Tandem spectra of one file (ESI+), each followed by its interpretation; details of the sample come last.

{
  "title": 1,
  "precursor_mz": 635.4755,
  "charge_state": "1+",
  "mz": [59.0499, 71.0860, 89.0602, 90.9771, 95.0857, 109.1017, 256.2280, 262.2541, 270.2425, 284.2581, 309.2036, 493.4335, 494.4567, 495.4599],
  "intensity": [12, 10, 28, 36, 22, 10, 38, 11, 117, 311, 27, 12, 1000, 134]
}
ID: Probably PE-Cer 31:1;O3, C33H67N2O7P, as [M+H]+. Retention 51.0 min.
Peak formulas, by exact mass: 494.4567 = C31H60NO3+; 270.2425 = C16H32NO2+

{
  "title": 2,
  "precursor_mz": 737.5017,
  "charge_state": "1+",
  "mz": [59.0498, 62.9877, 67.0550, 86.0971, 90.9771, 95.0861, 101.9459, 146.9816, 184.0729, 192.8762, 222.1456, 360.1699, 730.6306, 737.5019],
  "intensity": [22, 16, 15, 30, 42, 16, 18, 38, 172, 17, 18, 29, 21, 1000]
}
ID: Low-mass fragments fit 95.0861 C7H11+, 86.0971 C5H12N+, 59.0498 C3H7O+. No formula scored well. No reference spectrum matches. Retention 51.5 min.

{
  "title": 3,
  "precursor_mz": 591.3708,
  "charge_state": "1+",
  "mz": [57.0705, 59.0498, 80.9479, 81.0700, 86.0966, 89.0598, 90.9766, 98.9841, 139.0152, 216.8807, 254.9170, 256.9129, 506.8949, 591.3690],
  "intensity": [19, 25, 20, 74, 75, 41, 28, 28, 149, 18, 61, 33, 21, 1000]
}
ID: Low-mass fragments fit 89.0598 C4H9O2+, 86.0966 C5H12N+, 81.0700 C6H9+, 59.0498 C3H7O+, 57.0705 C4H9+. Often a marker: 89.0598 (polyethylene glycol unit), 86.0966 (leucine or isoleucine immonium); isomers are possible. No formula scored well. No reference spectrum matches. Retention 51.1 min.

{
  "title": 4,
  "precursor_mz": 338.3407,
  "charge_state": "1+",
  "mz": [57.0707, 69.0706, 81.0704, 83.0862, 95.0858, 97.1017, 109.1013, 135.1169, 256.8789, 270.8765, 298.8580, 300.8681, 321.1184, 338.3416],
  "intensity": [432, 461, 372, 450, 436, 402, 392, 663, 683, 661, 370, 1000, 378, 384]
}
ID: Ion formula C22H44NO+; adduct and structure open. Retention 51.2 min.
Peak formulas, by exact mass: 338.3416 = precursor; 135.1169 = C10H15+; 109.1013 = C8H13+; 97.1017 = C7H13+; 95.0858 = C7H11+; 83.0862 = C6H11+; 81.0704 = C6H9+; 69.0706 = C5H9+; 57.0707 = C4H9+

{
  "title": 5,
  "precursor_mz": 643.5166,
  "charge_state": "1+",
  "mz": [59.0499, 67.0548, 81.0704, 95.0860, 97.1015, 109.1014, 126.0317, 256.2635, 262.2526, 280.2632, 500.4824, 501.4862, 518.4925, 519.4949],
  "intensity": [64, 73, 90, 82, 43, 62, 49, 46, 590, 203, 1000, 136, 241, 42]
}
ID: Tentatively CCCCCCCCCC=CCCC=CC(O)C(COP(=O)(O)CCN)NC(=O)CCCCCCCCCCCCCCC or a related isomer (C36H71N2O5P, [M+H]+). Retention 51.1 min.

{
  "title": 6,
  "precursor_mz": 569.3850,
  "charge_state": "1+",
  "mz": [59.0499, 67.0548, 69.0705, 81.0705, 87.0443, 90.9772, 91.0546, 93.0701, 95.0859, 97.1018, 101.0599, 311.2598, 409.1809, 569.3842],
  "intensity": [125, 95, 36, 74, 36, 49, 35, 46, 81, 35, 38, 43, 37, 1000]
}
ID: Low-mass fragments fit 101.0599 C5H9O2+, 97.1018 C7H13+, 95.0859 C7H11+, 93.0701 C7H9+, 91.0546 C7H7+, 87.0443 C4H7O2+, 81.0705 C6H9+, 69.0705 C5H9+, 67.0548 C5H7+. Often a marker: 91.0546 (benzyl or tropylium); isomers are possible. No formula scored well. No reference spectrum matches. Retention 51.3 min.

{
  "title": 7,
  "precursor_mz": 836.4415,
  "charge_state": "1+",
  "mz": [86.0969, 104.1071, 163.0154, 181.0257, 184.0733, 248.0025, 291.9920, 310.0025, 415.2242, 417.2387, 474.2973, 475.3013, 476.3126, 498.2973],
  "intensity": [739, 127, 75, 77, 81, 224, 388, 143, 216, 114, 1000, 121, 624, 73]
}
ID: Low-mass fragments fit 104.1071 C5H14NO+, 86.0969 C5H12N+. No formula scored well. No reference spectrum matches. Retention 51.2 min.

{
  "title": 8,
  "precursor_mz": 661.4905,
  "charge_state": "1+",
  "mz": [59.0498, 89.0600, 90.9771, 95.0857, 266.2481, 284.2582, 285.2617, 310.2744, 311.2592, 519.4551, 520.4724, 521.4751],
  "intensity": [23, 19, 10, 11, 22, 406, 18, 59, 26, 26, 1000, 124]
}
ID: Likely formula C35H69N2O7P ([M+H]+, ion C35H70N2O7P+). Retention 51.3 min.
Peak formulas, by exact mass: 520.4724 = C33H62NO3+; 310.2744 = C19H36NO2+

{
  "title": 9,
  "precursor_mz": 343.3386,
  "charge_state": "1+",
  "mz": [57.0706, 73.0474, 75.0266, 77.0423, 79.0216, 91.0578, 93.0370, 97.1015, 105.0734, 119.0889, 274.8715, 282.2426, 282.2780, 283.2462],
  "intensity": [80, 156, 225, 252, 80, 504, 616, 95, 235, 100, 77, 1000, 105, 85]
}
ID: Low-mass fragments fit 97.1015 C7H13+. No formula scored well. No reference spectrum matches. Retention 51.4 min.

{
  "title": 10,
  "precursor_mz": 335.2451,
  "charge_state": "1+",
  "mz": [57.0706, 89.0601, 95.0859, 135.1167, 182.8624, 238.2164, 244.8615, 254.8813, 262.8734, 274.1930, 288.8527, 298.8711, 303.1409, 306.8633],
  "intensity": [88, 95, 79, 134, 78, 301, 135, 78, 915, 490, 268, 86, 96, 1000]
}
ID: Low-mass fragments fit 135.1167 C10H15+, 95.0859 C7H11+, 89.0601 C4H9O2+. No formula scored well. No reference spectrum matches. Retention 51.2 min.

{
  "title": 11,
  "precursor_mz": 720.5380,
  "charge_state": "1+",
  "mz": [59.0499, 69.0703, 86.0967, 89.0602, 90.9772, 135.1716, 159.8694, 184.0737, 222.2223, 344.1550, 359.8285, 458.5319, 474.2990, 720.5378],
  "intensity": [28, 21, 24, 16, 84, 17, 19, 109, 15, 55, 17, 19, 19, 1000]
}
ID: Low-mass fragments fit 89.0602 C4H9O2+, 86.0967 C5H12N+, 69.0703 C5H9+. Often a marker: 89.0602 (polyethylene glycol unit); isomers are possible. No formula scored well. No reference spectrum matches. Retention 51.1 min.

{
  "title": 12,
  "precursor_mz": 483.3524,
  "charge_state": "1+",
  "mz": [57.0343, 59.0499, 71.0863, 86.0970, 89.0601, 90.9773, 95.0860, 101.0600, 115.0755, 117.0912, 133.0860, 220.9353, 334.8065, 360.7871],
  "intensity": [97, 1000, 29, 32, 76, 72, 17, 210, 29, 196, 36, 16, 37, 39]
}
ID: [M+H]+ of C24H50O9; probably PPG (8), CC(O)COC(C)COC(C)COC(C)COC(C)COC(C)COC(C)COC(C)CO or a near isomer. Class: Organooxygen compounds. Retention 51.1 min.
Peak formulas, by exact mass: 117.0912 = C6H13O2+; 101.0600 = C5H9O2+; 89.0601 = C4H9O2+; 59.0499 = C3H7O+; 57.0343 = C3H5O+
Chance of each structure for C24H50O9 [M+H]+: PPG (8), CC(O)COC(C)COC(C)COC(C)COC(C)COC(C)COC(C)COC(C)CO, p=0.21; CC(O)COC(C)COC(C)COC(C)COCC(C)OCC(C)OCC(C)OCC(C)O, p=0.13; not listed, p=0.66

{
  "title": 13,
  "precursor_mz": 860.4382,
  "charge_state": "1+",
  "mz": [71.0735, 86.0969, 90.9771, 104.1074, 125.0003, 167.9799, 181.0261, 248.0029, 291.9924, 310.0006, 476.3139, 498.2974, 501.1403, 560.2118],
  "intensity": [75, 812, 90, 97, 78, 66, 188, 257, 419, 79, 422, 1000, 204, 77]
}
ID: Low-mass fragments fit 104.1074 C5H14NO+, 86.0969 C5H12N+. No formula scored well. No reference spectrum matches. Retention 51.4 min.

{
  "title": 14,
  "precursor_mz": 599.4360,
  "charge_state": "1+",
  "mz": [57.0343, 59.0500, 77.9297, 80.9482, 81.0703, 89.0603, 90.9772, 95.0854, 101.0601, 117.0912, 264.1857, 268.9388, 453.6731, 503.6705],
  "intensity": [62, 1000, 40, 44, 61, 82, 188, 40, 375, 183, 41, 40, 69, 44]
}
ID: Tentatively CC(O)COC(C)COC(C)COC(C)COC(C)COCC(C)OCC(C)OCC(C)OCC(C)OCC(C)O or a related isomer (C30H62O11, [M+H]+). Class: Organooxygen compounds. Retention 51.2 min.
Peak formulas, by exact mass: 117.0912 = C6H13O2+; 101.0601 = C5H9O2+; 95.0854 = C7H11+; 89.0603 = C4H9O2+; 81.0703 = C6H9+; 59.0500 = C3H7O+; 57.0343 = C3H5O+
Chance of each structure for C30H62O11 [M+H]+: PPG (10), CC(O)COC(C)COC(C)COC(C)COC(C)COC(C)COC(C)COC(C)COC(C)COC(C)CO, p=0.30; CC(O)COC(C)COC(C)COC(C)COC(C)COCC(C)OCC(C)OCC(C)OCC(C)OCC(C)O, p=0.13; not listed, p=0.57

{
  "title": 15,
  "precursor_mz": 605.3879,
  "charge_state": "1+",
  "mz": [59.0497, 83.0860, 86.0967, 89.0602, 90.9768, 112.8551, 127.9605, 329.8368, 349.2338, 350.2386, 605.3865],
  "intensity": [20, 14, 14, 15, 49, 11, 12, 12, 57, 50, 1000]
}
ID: Low-mass fragments fit 89.0602 C4H9O2+, 86.0967 C5H12N+, 83.0860 C6H11+, 59.0497 C3H7O+. Often a marker: 89.0602 (polyethylene glycol unit), 86.0967 (leucine or isoleucine immonium); isomers are possible. No formula scored well. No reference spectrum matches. Retention 51.4 min.

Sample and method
Sample origin: Bathymodiolus brooksi
Mass spectrometer: Q Exactive
Preparation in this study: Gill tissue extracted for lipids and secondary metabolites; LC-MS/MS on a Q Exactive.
Material: gill tissue
Project: Bathymodiolus comp
MassIVE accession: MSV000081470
